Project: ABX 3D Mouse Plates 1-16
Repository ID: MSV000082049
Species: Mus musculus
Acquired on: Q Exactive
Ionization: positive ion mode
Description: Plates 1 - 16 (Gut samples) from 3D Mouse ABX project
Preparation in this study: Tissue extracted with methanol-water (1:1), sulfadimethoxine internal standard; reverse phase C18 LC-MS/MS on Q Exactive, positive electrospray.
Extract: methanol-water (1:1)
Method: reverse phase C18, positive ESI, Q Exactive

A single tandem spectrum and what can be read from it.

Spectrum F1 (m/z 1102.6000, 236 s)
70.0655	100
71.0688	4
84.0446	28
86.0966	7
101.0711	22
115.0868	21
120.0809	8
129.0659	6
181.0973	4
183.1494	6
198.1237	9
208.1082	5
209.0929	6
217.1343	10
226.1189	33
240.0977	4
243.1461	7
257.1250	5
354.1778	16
By mass alone: 129.0659 C5H9N2O2+, 120.0809 C8H10N+, 115.0868 C5H11N2O+, 101.0711 C4H9N2O+, 86.0966 C5H12N+, 84.0446 C4H6NO+, 70.0655 C4H8N+.
